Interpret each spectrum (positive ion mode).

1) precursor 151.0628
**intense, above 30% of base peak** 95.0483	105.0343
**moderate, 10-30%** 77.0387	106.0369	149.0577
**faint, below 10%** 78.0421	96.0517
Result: C6H7N4O+; most likely C6H6N4O as [M+H]+. No structure assigned. Some main peaks are unassigned, so the spectrum may be mixed. RT = 362 s

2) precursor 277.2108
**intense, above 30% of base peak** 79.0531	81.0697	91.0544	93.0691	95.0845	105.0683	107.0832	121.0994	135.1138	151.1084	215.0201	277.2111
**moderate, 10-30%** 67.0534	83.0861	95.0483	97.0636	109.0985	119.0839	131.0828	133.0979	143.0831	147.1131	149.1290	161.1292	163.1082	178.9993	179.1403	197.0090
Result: Best ion formula, uncertain: C16H30NaO2+. A better scan would help confirm this. Confidence 0.54. RT = 404 s.
Peak formulas, by exact mass: 277.2111 C16H30NaO2+ precursor; 179.1403 C10H20NaO+ loss of C6H10O; 163.1082 C9H16NaO+ loss of C7H14O; 151.1084 C8H16NaO+ loss of C8H14O; 91.0544 C7H7+ loss of C9H23NaO2; 83.0861 C6H11+ loss of C10H19NaO2; 81.0697 C6H9+ loss of C10H21NaO2

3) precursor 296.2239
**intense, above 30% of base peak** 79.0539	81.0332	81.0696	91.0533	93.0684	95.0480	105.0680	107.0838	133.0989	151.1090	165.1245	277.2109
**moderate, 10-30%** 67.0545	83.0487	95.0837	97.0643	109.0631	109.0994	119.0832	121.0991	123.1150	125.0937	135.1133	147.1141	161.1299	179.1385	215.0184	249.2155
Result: The ion is C17H30NO3+. A better scan would help confirm this. Some main peaks are unassigned, so the spectrum may be mixed. RT = 409 s

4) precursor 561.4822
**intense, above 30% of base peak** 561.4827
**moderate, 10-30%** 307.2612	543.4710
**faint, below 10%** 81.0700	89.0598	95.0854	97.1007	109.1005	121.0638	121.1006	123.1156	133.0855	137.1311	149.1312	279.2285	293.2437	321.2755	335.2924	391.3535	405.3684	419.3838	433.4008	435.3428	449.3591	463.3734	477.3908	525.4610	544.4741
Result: The ion is C36H65O4+. Confidence 1.00. RT = 414 s.
Peak formulas, by exact mass: 561.4827 C36H65O4+ precursor; 477.3908 C30H53O4+ loss of C6H12; 463.3734 C29H51O4+ loss of C7H14; 449.3591 C28H49O4+ loss of C8H16; 435.3428 C27H47O4+ loss of C9H18; 433.4008 C29H53O2+ loss of C7H12O2; 391.3535 C26H47O2+ loss of C10H18O2; 335.2924 C22H39O2+; 321.2755 C21H37O2+; 307.2612 C20H35O2+; 149.1312 C11H17+; 137.1311 C10H17+; 123.1156 C9H15+; 121.1006 C9H13+; 121.0638 C8H9O+; 109.1005 C8H13+; 97.1007 C7H13+; 95.0854 C7H11+; 81.0700 C6H9+

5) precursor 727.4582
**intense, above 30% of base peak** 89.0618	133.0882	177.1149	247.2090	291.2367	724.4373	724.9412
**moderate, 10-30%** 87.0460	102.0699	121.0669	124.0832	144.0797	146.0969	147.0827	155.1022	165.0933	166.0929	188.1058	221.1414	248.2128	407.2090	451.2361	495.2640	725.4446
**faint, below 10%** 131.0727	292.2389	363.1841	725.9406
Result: Best ion formula, uncertain: C37H68NaO12+. This ion alone may not settle the call. RT = 417 s

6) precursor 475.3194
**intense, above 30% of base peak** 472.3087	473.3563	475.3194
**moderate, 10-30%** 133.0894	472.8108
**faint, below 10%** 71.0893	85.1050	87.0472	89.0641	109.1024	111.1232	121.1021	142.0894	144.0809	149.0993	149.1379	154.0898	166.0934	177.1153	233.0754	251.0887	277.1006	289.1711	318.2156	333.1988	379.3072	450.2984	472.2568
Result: Best ion formula, uncertain: C27H43N2O5+. This spectrum alone may not be enough to confirm it. Some main peaks are unassigned, so the spectrum may be mixed. RT = 435 s

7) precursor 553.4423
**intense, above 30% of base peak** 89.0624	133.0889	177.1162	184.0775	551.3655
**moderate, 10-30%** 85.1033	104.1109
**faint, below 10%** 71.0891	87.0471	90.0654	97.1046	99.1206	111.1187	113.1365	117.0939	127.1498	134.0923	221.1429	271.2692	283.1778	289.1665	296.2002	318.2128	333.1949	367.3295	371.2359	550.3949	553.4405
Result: Best ion formula, uncertain: C28H61N2O8+. This ion alone may not settle the call. Confidence 0.78. RT = 438 s.
Peak formulas, by exact mass: 553.4405 C28H61N2O8+ precursor; 371.2359 C15H35N2O8+ loss of C13H26; 184.0775 C12H10NO+; 127.1498 C9H19+; 111.1187 C8H15+

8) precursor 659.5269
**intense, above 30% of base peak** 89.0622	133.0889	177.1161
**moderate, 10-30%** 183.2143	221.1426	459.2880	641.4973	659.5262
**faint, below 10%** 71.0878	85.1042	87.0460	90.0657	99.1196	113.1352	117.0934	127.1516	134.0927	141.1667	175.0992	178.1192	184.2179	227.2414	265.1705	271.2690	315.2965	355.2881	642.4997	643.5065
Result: Best ion formula, uncertain: C39H72NaO6+. This spectrum alone may not be enough to confirm it. Some main peaks are unassigned, so the spectrum may be mixed. RT = 449 s

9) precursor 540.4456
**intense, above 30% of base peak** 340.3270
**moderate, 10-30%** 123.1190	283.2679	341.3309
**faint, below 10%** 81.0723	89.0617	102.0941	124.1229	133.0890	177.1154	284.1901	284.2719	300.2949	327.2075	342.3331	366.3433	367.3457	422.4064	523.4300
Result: Best ion formula, uncertain: C28H62NO8+. A better scan would help confirm this. RT = 466 s

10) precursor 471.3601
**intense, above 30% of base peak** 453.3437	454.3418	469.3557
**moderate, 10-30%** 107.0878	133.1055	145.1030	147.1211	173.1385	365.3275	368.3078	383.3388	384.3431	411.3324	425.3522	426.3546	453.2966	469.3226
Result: Best ion formula, uncertain: C29H47N2O3+. A better scan would help confirm this. RT = 475 s

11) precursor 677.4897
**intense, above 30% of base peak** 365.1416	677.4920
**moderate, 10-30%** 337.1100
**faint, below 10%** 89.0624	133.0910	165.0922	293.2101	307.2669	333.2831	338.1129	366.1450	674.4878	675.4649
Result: Best ion formula, uncertain: C38H70NaO8+. This ion alone may not settle the call. RT = 483 s

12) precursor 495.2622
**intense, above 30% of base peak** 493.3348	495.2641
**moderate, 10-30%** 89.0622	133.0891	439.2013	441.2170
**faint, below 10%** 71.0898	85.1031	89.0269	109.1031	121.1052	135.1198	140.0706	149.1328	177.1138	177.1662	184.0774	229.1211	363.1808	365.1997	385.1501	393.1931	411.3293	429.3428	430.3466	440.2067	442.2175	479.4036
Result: Best ion formula, uncertain: C30H40O4P+. A better scan would help confirm this. RT = 486 s

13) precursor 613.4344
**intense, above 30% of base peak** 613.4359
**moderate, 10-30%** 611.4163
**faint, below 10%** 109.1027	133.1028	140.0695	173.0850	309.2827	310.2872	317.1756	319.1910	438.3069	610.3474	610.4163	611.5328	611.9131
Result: Best ion formula, uncertain: C32H62NaO9+. This ion alone may not settle the call. RT = 513 s

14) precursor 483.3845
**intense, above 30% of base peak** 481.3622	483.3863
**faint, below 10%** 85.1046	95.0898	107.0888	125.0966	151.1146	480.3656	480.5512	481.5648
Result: Best ion formula, uncertain: C30H52NaO3+. A better scan would help confirm this. RT = 518 s

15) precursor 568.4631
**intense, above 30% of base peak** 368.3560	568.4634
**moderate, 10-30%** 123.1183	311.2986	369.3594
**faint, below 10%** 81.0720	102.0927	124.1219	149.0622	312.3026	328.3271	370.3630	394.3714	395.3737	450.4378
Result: C33H62NO6+; most likely C33H61NO6 as [M+H]+. No structure assigned. Confidence 0.88. RT = 521 s.
Peak formulas, by exact mass: 568.4634 C33H62NO6+ precursor; 394.3714 C25H48NO2+ loss of C8H14O4; 368.3560 C23H46NO2+; 311.2986 C20H39O2+; 123.1183 C9H15+; 102.0927 C5H12NO+
Chance of each structure for C33H61NO6 [M+H]+: CCCCCCCCCCCCCCCCCC(=O)OCCN1C(C)(C)CC(OC(=O)CCC(=O)O)CC1(C)C (in silico) 22%; something else 78%

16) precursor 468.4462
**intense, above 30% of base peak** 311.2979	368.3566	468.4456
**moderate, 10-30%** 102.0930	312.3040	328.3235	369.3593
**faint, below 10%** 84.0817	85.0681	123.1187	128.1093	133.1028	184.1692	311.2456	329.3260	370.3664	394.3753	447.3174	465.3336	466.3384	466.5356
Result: Tentatively CCCCCCCCCCCCCCCCCC(=O)OCCN1C(C)(C)CC(O)CC1(C)C or a related isomer (C29H57NO3, [M+H]+). Confidence 0.68. RT = 522 s.
Peak formulas, by exact mass: 468.4456 C29H58NO3+ precursor; 368.3566 C23H46NO2+ loss of C6H12O; 328.3235 C20H42NO2+ loss of C9H16O; 311.2979 C20H39O2+ loss of C9H19NO; 123.1187 C9H15+; 102.0930 C5H12NO+
Chance of each structure for C29H57NO3 [M+H]+: CCCCCCCCCCCCCCCCCC(=O)OCCN1C(C)(C)CC(O)CC1(C)C 68%; something else 32%

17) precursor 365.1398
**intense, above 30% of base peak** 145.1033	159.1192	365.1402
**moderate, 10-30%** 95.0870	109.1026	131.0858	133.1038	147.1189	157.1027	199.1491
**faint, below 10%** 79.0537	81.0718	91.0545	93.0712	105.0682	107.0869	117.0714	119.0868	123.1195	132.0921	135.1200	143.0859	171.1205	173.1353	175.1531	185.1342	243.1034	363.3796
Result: Best ion formula, uncertain: C22H21O5+. Confidence 0.64. RT = 529 s.
Peak formulas, by exact mass: 365.1402 C22H21O5+ precursor; 243.1034 C15H15O3+ loss of C7H6O2; 185.1342 C14H17+ loss of C8H4O5; 157.1027 C12H13+; 147.1189 C11H15+; 145.1033 C11H13+; 143.0859 C11H11+; 131.0858 C10H11+; 119.0868 C9H11+; 117.0714 C9H9+; 109.1026 C8H13+; 107.0869 C8H11+; 105.0682 C8H9+; 95.0870 C7H11+; 93.0712 C7H9+; 91.0545 C7H7+; 81.0718 C6H9+; 79.0537 C6H7+

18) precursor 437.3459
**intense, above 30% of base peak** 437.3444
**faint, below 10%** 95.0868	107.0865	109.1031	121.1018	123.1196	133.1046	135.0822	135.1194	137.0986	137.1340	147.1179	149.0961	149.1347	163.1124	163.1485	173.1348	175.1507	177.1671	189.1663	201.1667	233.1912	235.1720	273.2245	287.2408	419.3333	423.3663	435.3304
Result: Best ion formula, uncertain: C30H45O2+. A better scan would help confirm this. Confidence 0.87. RT = 537 s.
Peak formulas, by exact mass: 437.3444 C30H45O2+ precursor; 419.3333 C30H43O+ loss of H2O; 287.2408 C20H31O+ loss of C10H14O; 273.2245 C19H29O+ loss of C11H16O; 235.1720 C15H23O2+; 233.1912 C16H25O+; 189.1663 C14H21+; 173.1348 C13H17+; 163.1485 C12H19+; 163.1124 C11H15O+; 149.0961 C10H13O+; 147.1179 C11H15+; 137.1340 C10H17+; 135.0822 C9H11O+; 121.1018 C9H13+; 109.1031 C8H13+; 107.0865 C8H11+; 95.0868 C7H11+
Chance of each structure for C30H44O2 [M+H]+: CC1CCC2(C)CCC3(C)C(=CC(=O)C4C5(C)C=CC(=O)C(C)(C)C5CCC43C)C2C1C (in silico) 9%; CC1(C)CCC2(C)CCC3(C)C(=CC(=O)C4C5(C)C=CC(=O)C(C)(C)C5CCC43C)C2C1 (in silico) 8%; something else 83%

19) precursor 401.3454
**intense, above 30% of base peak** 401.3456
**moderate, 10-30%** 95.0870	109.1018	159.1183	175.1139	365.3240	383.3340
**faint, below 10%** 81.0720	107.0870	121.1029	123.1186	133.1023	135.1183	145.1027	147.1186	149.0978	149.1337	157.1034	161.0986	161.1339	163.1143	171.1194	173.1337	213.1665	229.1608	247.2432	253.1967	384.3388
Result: C27H45O2+; most likely C27H44O2 as [M+H]+. No structure assigned. A better scan would help confirm this. Confidence 0.75. RT = 537 s.
Peak formulas, by exact mass: 401.3456 C27H45O2+ precursor; 383.3340 C27H43O+ loss of H2O; 365.3240 C27H41+ loss of 2 H2O; 247.2432 C18H31+ loss of C9H14O2; 229.1608 C16H21O+ loss of C11H24O; 213.1665 C16H21+ loss of C11H24O2; 175.1139 C12H15O+; 173.1337 C13H17+; 161.1339 C12H17+; 159.1183 C12H15+; 149.1337 C11H17+; 149.0978 C10H13O+; 147.1186 C11H15+; 145.1027 C11H13+; 135.1183 C10H15+; 133.1023 C10H13+; 123.1186 C9H15+; 121.1029 C9H13+; 109.1018 C8H13+; 107.0870 C8H11+; 95.0870 C7H11+
Chance of each structure for C27H44O2 [M+H]+: 7-Oxocholesterol, CC(C)CCCC(C)C1CCC2C3C(=O)C=C4CC(O)CCC4(C)C3CCC12C 34%; CC(C)CCCC(C)C1CCC2C3C(=O)C=C4CCCC(O)C4(C)C3CCC12C 6%; alfacalcidol, C=C1C(=CC=C2CCCC3(C)C2CCC3C(C)CCCC(C)C)CC(O)CC1O 6%; CCCCCCCCC1CCC2C3C(=O)C=C4CC(O)CCC4(C)C3CCC12C 5%; something else 49%

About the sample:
Species: Homo sapiens
Mass spectrometer: maXis
Preparation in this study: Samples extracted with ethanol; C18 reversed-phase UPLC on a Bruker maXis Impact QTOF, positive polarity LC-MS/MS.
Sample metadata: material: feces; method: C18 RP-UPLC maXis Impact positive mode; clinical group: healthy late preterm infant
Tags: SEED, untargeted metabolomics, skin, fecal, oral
